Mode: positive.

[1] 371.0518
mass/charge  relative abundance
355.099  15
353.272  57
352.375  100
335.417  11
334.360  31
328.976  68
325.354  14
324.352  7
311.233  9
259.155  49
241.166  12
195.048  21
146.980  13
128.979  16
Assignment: Reads as metal adduct ion. A better scan would help confirm this. Retention 1992 s.

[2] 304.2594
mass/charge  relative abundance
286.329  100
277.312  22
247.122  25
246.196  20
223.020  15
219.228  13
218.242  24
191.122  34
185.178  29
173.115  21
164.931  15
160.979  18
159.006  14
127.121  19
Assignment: Best ion formula, uncertain: C18H35NNaO+. Another ion of the same compound would help confirm this. Some main peaks are unassigned, so the spectrum may be mixed. Retention 2010 s.

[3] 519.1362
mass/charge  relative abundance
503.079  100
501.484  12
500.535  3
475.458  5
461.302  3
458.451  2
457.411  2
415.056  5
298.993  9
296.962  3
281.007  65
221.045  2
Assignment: Reads as siloxane background ion. A better scan would help confirm this. Retention 2018 s.

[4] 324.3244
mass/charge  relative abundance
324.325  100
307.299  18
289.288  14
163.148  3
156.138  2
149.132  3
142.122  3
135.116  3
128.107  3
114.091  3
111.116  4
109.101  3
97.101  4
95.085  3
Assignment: Ion C21H42NO+, likely [M+H]+ of C21H41NO; structure open. Retention 2024 s.
Peak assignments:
  m/z 95.085 C7H11+
  m/z 97.101 C7H13+
  m/z 109.101 C8H13+
  m/z 111.116 C8H15+
  m/z 114.091 C6H12NO+
  m/z 128.107 C7H14NO+
  m/z 135.116 C10H15+
  m/z 142.122 C8H16NO+
  m/z 149.132 C11H17+
  m/z 156.138 C9H18NO+
  m/z 163.148 C12H19+
  m/z 289.288 C21H37+ loss of H2O + NH3
  m/z 307.299 C21H39O+ loss of NH3
  m/z 324.325 C21H42NO+ precursor

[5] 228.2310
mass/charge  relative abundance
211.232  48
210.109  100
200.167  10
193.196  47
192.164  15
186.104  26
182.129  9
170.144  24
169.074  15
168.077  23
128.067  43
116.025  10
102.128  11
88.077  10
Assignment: Best ion formula, uncertain: C14H30NO+. A better scan would help confirm this. Some main peaks are unassigned, so the spectrum may be mixed. Retention 2014 s.

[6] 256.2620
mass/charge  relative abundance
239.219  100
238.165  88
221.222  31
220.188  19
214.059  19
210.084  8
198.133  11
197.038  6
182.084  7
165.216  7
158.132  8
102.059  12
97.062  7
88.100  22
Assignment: Best ion formula, uncertain: C16H34NO+. A better scan would help confirm this. Some main peaks are unassigned, so the spectrum may be mixed. Retention 1997 s.

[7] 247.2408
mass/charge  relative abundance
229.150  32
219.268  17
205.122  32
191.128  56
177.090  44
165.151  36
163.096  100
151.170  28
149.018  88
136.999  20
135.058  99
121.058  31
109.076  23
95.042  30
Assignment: Best ion formula, uncertain: C18H31+. A better scan would help confirm this. Some main peaks are unassigned, so the spectrum may be mixed. Retention 1993 s.

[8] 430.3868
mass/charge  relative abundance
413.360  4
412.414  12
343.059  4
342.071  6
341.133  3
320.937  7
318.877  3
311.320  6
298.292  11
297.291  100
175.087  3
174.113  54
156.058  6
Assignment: The ion is C25H52NO4+. A better scan would help confirm this. Some main peaks are unassigned, so the spectrum may be mixed. Retention 2001 s.

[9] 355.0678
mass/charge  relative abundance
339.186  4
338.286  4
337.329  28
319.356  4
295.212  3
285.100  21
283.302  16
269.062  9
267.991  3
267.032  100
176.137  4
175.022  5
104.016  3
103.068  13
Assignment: Reads as siloxane background ion. A better scan would help confirm this. Retention 2022 s.

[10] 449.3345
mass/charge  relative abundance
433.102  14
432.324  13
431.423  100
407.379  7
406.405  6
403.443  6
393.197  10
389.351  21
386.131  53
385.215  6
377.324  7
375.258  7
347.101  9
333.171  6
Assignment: Best ion formula, uncertain: C26H45N2O4+. A better scan would help confirm this. Some main peaks are unassigned, so the spectrum may be mixed. Retention 2000 s.

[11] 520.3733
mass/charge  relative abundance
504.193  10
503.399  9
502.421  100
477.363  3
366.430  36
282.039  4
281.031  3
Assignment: The ion is C27H55NO6P+. A better scan would help confirm this. Some main peaks are unassigned, so the spectrum may be mixed. Retention 2017 s.

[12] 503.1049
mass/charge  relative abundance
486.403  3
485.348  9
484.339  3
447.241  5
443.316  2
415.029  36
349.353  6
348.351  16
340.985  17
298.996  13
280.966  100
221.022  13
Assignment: Reads as siloxane background ion. A better scan would help confirm this. Retention 2023 s.

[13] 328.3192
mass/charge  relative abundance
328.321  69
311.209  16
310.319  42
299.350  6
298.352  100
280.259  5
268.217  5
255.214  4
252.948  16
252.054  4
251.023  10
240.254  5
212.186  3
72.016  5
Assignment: Best ion formula, uncertain: C20H42NO2+. Some main peaks are unassigned, so the spectrum may be mixed. Retention 1989 s.

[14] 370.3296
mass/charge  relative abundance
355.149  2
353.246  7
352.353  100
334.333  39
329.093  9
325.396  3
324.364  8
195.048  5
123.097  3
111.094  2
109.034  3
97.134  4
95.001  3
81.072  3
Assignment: The ion is C22H44NO3+. A better scan would help confirm this. Some main peaks are unassigned, so the spectrum may be mixed. Retention 2009 s.

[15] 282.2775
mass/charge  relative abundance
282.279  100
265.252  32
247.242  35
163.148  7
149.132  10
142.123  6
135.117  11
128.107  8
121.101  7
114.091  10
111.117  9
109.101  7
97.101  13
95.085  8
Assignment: A weak lead: FA 18:1 amide, C18H35NO, [M+H]+. Retention 1994 s.
Peak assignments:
  m/z 95.085 C7H11+
  m/z 97.101 C7H13+
  m/z 109.101 C8H13+
  m/z 111.117 C8H15+
  m/z 114.091 C6H12NO+
  m/z 121.101 C9H13+
  m/z 128.107 C7H14NO+
  m/z 135.117 C10H15+
  m/z 142.123 C8H16NO+
  m/z 149.132 C11H17+
  m/z 247.242 C18H31+ loss of H2O + NH3
  m/z 265.252 C18H33O+ loss of NH3
  m/z 282.279 C18H36NO+ precursor

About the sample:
Organism: Homo sapiens
Instrument: LTQ Orbitrap Velos
This injection: material: Calu-3 2B4 cells; method: lipidomics, positive mode; treatment: MERS-CoV delta16 mutant infection; time: 3 hours
Project: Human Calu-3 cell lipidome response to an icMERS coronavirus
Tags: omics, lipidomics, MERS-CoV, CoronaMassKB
